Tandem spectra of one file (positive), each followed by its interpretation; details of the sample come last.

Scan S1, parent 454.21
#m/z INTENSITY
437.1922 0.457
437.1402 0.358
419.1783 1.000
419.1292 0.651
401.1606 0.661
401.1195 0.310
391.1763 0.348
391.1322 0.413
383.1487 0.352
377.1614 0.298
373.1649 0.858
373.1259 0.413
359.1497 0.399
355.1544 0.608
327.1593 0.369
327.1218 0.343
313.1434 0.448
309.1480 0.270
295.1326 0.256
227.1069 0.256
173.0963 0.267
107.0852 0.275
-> Low-mass fragments fit 107.0852 C8H11+. No formula scored well. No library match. Observed at 5.2 min.

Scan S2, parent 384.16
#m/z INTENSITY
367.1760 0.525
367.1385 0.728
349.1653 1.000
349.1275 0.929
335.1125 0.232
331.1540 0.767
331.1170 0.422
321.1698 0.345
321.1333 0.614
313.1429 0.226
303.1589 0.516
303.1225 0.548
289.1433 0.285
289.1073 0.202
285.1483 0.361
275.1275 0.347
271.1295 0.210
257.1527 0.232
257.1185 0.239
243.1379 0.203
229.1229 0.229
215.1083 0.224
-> Reads as calcium adduct ion (CaC13H32N2O6S+). Confidence 0.72. Observed at 5.4 min.

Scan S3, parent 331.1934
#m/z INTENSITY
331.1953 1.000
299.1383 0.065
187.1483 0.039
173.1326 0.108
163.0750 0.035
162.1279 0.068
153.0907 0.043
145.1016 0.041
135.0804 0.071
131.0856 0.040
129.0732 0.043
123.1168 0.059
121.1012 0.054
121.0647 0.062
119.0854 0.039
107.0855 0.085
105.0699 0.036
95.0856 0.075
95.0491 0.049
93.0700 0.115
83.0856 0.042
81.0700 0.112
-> Low-mass fragments fit 173.1326 C13H17+, 162.1279 C11H16N+, 145.1016 C11H13+, 131.0856 C10H11+, 123.1168 C9H15+, 121.1012 C9H13+, 121.0647 C8H9O+, 119.0854 C9H11+, 107.0855 C8H11+, 105.0699 C8H9+, 95.0856 C7H11+, 95.0491 C6H7O+, 93.0700 C7H9+, 83.0856 C6H11+, 81.0700 C6H9+. No formula scored well. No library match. Observed at 5.0 min.

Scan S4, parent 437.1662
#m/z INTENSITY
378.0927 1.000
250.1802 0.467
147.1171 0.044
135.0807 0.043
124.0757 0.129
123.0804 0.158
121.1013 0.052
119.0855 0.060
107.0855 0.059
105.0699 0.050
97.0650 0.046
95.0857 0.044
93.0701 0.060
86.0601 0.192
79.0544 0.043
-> Low-mass fragments fit 124.0757 C7H10NO+, 123.0804 C8H11O+, 121.1013 C9H13+, 119.0855 C9H11+, 107.0855 C8H11+, 105.0699 C8H9+, 93.0701 C7H9+, 86.0601 C4H8NO+. No formula scored well. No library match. Observed at 7.0 min.

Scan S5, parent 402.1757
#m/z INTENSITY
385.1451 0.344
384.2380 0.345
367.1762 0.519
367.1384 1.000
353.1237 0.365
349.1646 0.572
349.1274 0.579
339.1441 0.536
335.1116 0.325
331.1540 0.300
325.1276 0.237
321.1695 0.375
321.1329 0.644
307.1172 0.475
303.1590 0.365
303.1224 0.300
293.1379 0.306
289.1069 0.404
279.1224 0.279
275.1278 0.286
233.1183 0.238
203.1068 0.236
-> No formula scored well. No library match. Observed at 5.4 min.

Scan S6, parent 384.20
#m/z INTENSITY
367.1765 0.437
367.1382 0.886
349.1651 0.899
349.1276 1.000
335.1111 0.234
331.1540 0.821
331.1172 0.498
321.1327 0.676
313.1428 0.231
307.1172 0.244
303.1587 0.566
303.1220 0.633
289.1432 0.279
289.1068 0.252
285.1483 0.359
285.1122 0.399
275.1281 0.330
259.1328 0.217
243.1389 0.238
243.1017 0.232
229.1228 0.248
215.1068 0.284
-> No formula scored well. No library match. Observed at 5.1 min.

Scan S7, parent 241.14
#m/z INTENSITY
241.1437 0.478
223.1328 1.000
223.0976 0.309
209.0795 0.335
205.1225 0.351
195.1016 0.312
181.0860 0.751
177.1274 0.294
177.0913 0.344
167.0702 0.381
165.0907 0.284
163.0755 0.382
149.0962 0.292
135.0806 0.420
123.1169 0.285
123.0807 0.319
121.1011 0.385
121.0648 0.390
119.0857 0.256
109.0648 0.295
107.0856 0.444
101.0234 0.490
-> No formula scored well. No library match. Observed at 4.9 min.

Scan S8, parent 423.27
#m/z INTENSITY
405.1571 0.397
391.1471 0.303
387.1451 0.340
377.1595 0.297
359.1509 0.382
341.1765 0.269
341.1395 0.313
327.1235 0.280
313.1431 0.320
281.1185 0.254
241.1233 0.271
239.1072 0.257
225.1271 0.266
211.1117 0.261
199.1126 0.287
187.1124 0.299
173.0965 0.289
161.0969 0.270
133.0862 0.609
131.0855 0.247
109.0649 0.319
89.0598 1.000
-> Low-mass fragments fit 133.0862 C6H13O3+, 131.0855 C10H11+, 109.0649 C7H9O+, 89.0598 C4H9O2+. No formula scored well. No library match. Observed at 5.2 min.

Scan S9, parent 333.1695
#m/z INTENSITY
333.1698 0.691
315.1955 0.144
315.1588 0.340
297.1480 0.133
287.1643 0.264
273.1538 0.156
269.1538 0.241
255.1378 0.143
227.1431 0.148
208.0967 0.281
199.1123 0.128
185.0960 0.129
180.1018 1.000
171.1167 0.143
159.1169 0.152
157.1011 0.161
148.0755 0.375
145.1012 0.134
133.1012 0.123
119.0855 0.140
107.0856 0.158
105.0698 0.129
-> Low-mass fragments fit 171.1167 C13H15+, 159.1169 C12H15+, 157.1011 C12H13+, 145.1012 C11H13+, 133.1012 C10H13+, 119.0855 C9H11+, 107.0856 C8H11+, 105.0698 C8H9+. No formula scored well. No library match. Observed at 6.8 min.

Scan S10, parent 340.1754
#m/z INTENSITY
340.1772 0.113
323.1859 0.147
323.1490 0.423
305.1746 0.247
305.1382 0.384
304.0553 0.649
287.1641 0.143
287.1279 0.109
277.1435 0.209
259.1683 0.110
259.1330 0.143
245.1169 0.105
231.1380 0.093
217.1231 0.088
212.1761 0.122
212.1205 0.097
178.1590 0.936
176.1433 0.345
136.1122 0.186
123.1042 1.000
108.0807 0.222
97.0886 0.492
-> Low-mass fragments fit 136.1122 C9H14N+, 108.0807 C7H10N+. No formula scored well. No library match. Observed at 6.6 min.

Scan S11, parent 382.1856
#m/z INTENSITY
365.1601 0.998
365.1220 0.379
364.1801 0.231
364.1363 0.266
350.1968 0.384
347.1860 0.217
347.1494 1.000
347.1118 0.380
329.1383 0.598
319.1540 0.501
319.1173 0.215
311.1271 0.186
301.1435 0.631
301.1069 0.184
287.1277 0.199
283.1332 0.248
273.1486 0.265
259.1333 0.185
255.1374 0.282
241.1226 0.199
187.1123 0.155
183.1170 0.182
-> No formula scored well. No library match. Observed at 5.2 min.

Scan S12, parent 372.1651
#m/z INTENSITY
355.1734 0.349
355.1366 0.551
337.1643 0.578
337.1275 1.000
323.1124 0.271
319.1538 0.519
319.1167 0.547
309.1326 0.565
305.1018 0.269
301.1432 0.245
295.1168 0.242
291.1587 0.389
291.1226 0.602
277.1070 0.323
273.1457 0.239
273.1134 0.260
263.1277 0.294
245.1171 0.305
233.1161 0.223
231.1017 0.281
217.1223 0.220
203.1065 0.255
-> No formula scored well. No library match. Observed at 5.3 min.

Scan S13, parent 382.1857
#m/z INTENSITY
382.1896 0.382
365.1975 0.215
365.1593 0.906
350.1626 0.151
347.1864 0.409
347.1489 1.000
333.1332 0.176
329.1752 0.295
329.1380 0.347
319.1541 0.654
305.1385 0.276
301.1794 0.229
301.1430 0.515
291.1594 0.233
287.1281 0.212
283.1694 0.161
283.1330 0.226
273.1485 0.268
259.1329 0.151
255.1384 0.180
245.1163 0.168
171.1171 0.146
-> Low-mass fragments fit 171.1171 C13H15+. No formula scored well. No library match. Observed at 6.1 min.

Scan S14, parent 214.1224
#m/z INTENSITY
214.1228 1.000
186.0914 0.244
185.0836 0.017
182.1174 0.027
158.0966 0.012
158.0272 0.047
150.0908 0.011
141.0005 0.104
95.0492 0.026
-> Low-mass fragments fit 95.0492 C6H7O+. No formula scored well. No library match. Observed at 5.3 min.

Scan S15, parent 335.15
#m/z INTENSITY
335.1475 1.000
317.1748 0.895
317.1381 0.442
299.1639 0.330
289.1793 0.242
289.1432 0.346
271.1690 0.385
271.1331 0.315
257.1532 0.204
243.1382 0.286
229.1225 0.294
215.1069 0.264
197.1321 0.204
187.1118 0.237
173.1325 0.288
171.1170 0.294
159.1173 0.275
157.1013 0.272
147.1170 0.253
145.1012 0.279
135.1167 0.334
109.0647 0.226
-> Low-mass fragments fit 173.1325 C13H17+, 171.1170 C13H15+, 159.1173 C12H15+, 157.1013 C12H13+, 147.1170 C11H15+, 145.1012 C11H13+, 135.1167 C10H15+, 109.0647 C7H9O+. No formula scored well. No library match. Observed at 6.5 min.

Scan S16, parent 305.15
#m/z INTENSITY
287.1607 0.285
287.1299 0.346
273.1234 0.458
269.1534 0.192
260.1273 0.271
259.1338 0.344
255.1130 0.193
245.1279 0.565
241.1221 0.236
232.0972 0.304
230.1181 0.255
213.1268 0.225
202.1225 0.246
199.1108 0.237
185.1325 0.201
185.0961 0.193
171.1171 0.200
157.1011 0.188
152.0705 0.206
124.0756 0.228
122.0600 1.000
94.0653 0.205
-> Low-mass fragments fit 171.1171 C13H15+, 157.1011 C12H13+, 152.0705 C8H10NO2+, 124.0756 C7H10NO+, 122.0600 C7H8NO+, 94.0653 C6H8N+. No formula scored well. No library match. Observed at 5.6 min.

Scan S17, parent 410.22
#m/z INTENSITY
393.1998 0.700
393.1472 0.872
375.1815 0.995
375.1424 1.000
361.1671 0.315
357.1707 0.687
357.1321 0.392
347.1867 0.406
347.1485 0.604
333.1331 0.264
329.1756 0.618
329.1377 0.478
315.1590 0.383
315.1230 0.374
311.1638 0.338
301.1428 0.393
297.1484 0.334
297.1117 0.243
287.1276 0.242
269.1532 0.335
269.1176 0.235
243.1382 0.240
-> No formula scored well. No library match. Observed at 6.4 min.

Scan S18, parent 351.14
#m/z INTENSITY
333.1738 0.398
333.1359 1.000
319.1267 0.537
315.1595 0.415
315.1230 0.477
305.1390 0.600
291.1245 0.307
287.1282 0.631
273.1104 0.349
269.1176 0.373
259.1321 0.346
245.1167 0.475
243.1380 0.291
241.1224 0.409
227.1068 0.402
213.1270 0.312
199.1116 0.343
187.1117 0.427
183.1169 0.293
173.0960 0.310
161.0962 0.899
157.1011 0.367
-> Low-mass fragments fit 157.1011 C12H13+. No formula scored well. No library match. Observed at 4.8 min.

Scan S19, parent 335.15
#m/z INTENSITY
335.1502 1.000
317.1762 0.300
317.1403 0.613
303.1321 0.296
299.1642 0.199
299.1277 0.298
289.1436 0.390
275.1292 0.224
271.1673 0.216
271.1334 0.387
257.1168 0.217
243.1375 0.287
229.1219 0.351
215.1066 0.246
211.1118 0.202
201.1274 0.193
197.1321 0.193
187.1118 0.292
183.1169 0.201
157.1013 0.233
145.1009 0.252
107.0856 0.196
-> Low-mass fragments fit 157.1013 C12H13+, 145.1009 C11H13+, 107.0856 C8H11+. No formula scored well. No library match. Observed at 5.6 min.

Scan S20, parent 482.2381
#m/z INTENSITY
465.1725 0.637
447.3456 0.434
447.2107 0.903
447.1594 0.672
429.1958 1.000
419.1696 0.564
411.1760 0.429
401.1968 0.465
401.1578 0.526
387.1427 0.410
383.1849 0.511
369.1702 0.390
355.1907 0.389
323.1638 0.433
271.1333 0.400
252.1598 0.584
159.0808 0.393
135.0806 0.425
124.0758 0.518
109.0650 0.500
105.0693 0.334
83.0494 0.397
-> Low-mass fragments fit 135.0806 C9H11O+, 124.0758 C7H10NO+, 109.0650 C7H9O+, 83.0494 C5H7O+. No formula scored well. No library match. Observed at 6.6 min.

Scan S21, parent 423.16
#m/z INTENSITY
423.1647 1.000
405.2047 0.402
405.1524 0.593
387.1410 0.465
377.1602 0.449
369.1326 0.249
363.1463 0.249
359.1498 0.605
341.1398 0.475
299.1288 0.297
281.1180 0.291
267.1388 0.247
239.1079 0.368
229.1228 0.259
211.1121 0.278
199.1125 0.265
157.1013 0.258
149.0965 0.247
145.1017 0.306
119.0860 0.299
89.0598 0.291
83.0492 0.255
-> Low-mass fragments fit 157.1013 C12H13+, 149.0965 C10H13O+, 119.0860 C9H11+, 89.0598 C4H9O2+, 83.0492 C5H7O+. No formula scored well. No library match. Observed at 5.2 min.

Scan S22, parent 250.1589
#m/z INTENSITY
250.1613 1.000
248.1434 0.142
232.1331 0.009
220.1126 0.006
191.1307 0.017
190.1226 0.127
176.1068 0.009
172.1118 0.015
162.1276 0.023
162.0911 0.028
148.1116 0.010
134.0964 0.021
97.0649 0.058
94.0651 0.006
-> Low-mass fragments fit 172.1118 C12H14N+. No formula scored well. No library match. Observed at 7.0 min.

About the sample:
Source given for the study: environmental samples
MS platform: Q Exactive
Study design: Untargeted LC-MS/MS of solid-phase extracted dissolved organic matter from coral reef waters around Moorea. Samples include reef and mesocosm incubation waters with corals and algae, plus process blanks.
Run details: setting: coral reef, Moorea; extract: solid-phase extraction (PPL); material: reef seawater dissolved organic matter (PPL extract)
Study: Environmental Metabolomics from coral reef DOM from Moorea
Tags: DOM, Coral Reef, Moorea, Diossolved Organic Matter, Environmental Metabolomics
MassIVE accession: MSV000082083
